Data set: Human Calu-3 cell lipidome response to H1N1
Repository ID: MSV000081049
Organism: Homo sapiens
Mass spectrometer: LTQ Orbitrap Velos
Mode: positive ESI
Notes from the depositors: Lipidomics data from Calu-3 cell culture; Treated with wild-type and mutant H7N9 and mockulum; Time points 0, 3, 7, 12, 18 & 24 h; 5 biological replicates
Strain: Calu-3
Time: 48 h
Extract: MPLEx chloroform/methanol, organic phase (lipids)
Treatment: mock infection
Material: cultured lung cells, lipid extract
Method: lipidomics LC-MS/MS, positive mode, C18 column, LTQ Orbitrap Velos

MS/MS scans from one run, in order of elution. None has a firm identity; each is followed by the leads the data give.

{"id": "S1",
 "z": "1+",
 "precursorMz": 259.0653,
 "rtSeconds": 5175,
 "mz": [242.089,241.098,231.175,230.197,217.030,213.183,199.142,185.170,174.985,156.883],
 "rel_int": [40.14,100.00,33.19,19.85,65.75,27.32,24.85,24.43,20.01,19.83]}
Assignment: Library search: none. No formula scored well.

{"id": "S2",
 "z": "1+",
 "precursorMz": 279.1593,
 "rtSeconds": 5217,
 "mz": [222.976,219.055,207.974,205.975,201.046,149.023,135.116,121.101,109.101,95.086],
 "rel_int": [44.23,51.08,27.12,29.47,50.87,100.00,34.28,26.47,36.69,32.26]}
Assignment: The ion is C16H23O4+.

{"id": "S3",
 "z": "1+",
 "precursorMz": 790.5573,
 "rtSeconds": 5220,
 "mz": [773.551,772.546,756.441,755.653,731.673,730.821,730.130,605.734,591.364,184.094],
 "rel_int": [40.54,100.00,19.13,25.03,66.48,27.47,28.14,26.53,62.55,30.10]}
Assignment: The ion is C42H81NO10P+. A better scan would help confirm this.

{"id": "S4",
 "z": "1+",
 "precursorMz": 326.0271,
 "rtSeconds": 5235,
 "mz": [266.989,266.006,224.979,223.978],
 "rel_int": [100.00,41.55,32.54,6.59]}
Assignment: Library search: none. Ranked ion formulas (unconfirmed): C12H12N3O4S2+ (score 0.27, explains 92%). Precursor loses C2H4O2 to 266.006.

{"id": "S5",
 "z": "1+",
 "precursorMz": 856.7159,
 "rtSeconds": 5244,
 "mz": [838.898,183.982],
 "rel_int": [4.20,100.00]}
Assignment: Ion formula probably C50H99NO7P+. A better scan would help confirm this. Some main peaks are unassigned, so the spectrum may be mixed.

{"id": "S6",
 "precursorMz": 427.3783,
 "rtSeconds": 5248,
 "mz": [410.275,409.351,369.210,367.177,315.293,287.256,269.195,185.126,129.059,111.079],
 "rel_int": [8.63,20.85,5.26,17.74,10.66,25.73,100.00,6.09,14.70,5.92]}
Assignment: The ion is C26H51O4+. A better scan would help confirm this. Some main peaks are unassigned, so the spectrum may be mixed.

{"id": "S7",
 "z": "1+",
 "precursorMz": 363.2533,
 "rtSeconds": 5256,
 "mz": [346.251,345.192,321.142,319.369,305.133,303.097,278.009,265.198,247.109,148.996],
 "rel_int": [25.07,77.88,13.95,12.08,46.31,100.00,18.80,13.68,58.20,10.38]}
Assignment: Ion formula probably C22H35O4+. Some main peaks are unassigned, so the spectrum may be mixed.

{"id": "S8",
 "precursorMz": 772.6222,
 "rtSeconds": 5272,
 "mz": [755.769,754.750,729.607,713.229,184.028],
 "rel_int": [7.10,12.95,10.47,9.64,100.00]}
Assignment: A weak lead: PC 36:0, C44H88NO8P, [M+H-H2O]+.
Peak formulas, by exact mass: 184.028 C8H9O3P+•

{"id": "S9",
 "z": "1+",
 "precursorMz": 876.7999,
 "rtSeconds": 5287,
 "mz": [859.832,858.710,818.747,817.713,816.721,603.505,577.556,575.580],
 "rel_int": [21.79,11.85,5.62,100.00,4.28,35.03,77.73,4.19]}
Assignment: Ion formula probably C55H106NO6+.

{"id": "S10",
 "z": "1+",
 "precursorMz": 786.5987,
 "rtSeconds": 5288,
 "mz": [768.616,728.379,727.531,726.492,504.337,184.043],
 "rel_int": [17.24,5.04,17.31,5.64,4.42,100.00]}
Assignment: Ion formula probably C44H85NO8P+. A better scan would help confirm this.

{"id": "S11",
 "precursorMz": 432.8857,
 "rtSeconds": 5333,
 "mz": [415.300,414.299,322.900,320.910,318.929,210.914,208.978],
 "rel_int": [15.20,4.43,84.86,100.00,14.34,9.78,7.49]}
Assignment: Likely inorganic or metal-containing ion. A better scan would help confirm this.

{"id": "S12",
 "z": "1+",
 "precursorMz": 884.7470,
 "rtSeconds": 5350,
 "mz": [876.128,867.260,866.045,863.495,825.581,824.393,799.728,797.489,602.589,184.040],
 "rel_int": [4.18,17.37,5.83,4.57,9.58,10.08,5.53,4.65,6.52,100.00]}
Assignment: Ion formula probably C52H103NO7P+. A better scan would help confirm this.

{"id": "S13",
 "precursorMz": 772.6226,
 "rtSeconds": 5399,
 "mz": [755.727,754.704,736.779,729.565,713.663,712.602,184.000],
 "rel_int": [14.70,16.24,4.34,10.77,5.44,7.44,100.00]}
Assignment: A weak lead: PC 36:0, C44H88NO8P, [M+H-H2O]+.
Peak formulas, by exact mass: 184.000 C3H7NO6P+; 712.602 C42H83NO5P+ loss of C2H4O2
